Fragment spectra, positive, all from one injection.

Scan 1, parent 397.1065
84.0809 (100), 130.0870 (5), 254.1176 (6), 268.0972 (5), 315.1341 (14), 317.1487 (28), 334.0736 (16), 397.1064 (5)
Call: Fragments with one fitting formula: 84.0809 C5H10N+. Candidate ion formulas, none certain: C17H21N2O7S+ (78% of fragment height). Retention 2.7 min.

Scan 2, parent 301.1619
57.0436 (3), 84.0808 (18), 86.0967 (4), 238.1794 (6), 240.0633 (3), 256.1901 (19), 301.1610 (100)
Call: Fragments with one fitting formula: 86.0967 C5H12N+, 84.0808 C5H10N+. Retention 2.8 min.

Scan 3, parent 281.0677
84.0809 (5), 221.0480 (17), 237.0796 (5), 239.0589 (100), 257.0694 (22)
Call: Precursor loses C2H4O2 to 221.0480. Fragments with one fitting formula: 84.0809 C5H10N+. Candidate ion formulas, none certain: C13H14ClN2O3+ (82% of fragment height). Retention 2.8 min.

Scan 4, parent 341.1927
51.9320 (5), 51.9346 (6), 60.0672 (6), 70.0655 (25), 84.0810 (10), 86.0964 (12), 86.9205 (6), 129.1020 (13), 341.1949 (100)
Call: Fragments with one fitting formula: 129.1020 C6H13N2O+, 86.0964 C5H12N+, 84.0810 C5H10N+, 70.0655 C4H8N+. Candidate ion formulas, none certain: C14H25N6O4+ (61% of fragment height). Retention 2.8 min.

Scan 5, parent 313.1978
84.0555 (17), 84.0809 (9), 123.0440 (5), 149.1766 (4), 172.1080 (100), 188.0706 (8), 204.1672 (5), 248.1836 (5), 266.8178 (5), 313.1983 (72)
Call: Fragments with one fitting formula: 172.1080 C7H14N3O2+, 84.0809 C5H10N+, 84.0555 C3H6N3+. Candidate ion formulas, none certain: C13H25N6O3+ (70% of fragment height). Retention 2.8 min.

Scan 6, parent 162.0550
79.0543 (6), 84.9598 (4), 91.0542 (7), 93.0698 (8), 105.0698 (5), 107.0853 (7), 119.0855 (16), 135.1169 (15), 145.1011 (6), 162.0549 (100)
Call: Tentative composition C9H8NO2+. Retention 2.8 min.

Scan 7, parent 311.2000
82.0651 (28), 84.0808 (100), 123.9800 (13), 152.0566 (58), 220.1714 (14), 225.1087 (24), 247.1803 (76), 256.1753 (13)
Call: Fragments with one fitting formula: 84.0808 C5H10N+, 82.0651 C5H8N+. Retention 2.8 min.

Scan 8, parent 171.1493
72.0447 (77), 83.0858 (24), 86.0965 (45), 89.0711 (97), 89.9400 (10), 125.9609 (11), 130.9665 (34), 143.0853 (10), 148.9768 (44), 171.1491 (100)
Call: Tentatively 3-Cyclohexyl-1,1-dimethylurea, CN(C)C(=O)NC1CCCCC1 (C9H18N2O, [M+H]+). Estimated probability 0.58. Retention 2.8 min.
Possible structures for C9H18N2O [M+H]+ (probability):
- 0.58 3-Cyclohexyl-1,1-dimethylurea, CN(C)C(=O)NC1CCCCC1
- 0.42 none of these
Peak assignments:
- 171.1491 C9H19N2O+ precursor
- 89.0711 C3H9N2O+ (loss of C6H10)
- 86.0965 C5H12N+ (loss of C4H7NO)
- 83.0858 C6H11+ (loss of C3H8N2O)
- 72.0447 C3H6NO+ (loss of C6H13N)

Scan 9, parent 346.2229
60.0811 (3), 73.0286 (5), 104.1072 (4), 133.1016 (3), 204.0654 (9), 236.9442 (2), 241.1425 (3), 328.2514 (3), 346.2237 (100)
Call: Tentative composition C17H32NO6+. This scan alone may not settle the call. Estimated probability 0.71. Retention 2.8 min.
Peak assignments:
- 346.2237 C17H32NO6+ precursor
- 241.1425 C13H21O4+
- 133.1016 C10H13+
- 104.1072 C5H14NO+
- 73.0286 C3H5O2+
- 60.0811 C3H10N+

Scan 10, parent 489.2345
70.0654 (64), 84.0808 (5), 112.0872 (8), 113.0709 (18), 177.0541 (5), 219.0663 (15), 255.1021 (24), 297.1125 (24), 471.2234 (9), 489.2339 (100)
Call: Precursor loses H2O to 471.2234. Fragments with one fitting formula: 113.0709 C5H9N2O+, 84.0808 C5H10N+, 70.0654 C4H8N+. Candidate ion formulas, none certain: C24H33N4O7+ (96% of fragment height). Retention 2.8 min.

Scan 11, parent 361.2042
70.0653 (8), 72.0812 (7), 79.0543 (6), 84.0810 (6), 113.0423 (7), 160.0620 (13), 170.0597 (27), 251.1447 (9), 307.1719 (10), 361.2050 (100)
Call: Precursor loses 3 H2O to 307.1719. Fragments with one fitting formula: 160.0620 C7H6N5+, 84.0810 C5H10N+, 79.0543 C6H7+, 72.0812 C4H10N+, 70.0653 C4H8N+. Retention 2.8 min.

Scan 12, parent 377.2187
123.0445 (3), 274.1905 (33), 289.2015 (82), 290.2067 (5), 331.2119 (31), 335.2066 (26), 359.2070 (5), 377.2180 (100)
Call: Candidate ion formulas, none certain: C19H29N4O4+ (83% of fragment height). Top candidate: [M+H]+ of C19H28N4O4. Under C19H29N4O4+: assigned ions: 359.2070 C19H27N4O3+, 335.2066 C17H27N4O3+, 331.2119 C18H27N4O2+, 289.2015 C16H25N4O+, 274.1905 C16H24N3O+, 123.0445 C7H7O2+. Retention 2.9 min.

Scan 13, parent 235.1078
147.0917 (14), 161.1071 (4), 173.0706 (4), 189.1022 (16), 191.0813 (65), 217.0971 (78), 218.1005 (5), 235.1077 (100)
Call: Tentatively 4-(2-hydroxyethyl)-6,7-dimethyl-1H-quinoxaline-2,3-dione, Cc1cc2[nH]c(=O)c(=O)n(CCO)c2cc1C (C12H14N2O3, [M+H]+). Estimated probability 0.56. Retention 2.9 min.
Possible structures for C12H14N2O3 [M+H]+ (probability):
- 0.56 4-(2-hydroxyethyl)-6,7-dimethyl-1H-quinoxaline-2,3-dione, Cc1cc2[nH]c(=O)c(=O)n(CCO)c2cc1C
- 0.44 none of these
Peak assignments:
- 235.1077 C12H15N2O3+ precursor
- 217.0971 C12H13N2O2+ (loss of H2O)
- 191.0813 C10H11N2O2+ (loss of C2H4O)
- 189.1022 C11H13N2O+ (loss of CH2O2)
- 173.0706 C10H9N2O+ (loss of C2H6O2)
- 161.1071 C10H13N2+ (loss of C2H2O3)
- 147.0917 C9H11N2+ (loss of C3H4O3)

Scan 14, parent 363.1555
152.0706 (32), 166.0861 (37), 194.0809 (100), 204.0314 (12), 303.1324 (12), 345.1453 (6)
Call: Tentative composition C18H23N2O6+. Estimated probability 0.50. Retention 2.9 min.
Peak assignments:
- 345.1453 C18H21N2O5+ (loss of H2O)
- 303.1324 C16H19N2O4+ (loss of C2H4O2)
- 194.0809 C10H12NO3+
- 166.0861 C9H12NO2+
- 152.0706 C8H10NO2+

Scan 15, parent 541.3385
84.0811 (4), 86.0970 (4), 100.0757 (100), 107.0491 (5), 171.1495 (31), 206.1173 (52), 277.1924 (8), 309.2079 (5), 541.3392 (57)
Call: C30H45N4O5+; most likely C30H44N4O5 as [M+H]+. No structure assigned. Estimated probability 0.82. Retention 2.9 min.
Possible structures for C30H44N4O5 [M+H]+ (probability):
- 0.20 CC(=O)NCCCNCCCCN(CCCNC(=O)CCc1ccc(O)cc1)C(=O)CCc1ccc(O)cc1 (in silico)
- 0.80 none of these
Peak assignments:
- 541.3392 C30H45N4O5+ precursor
- 309.2079 C19H25N4+
- 206.1173 C12H16NO2+
- 171.1495 C9H19N2O+
- 107.0491 C7H7O+
- 100.0757 C5H10NO+
- 86.0970 C5H12N+
- 84.0811 C5H10N+

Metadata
Organism: Mus musculus
MS platform: Q Exactive
Preparation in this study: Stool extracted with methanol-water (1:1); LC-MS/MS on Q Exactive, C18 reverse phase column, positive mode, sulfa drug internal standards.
Strain: C57BL/6N
Material: stool
Latitude and longitude as deposited: 42.06 N, 87.67 W
Method: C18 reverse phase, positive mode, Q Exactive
Extract: methanol-water (1:1)
Sleep: ad libitum
Treatment: MV
Time: post stress
Title: ONR Primary - Stool
Keywords: sleep, GNPS, ONR, Stool, Metabolomics
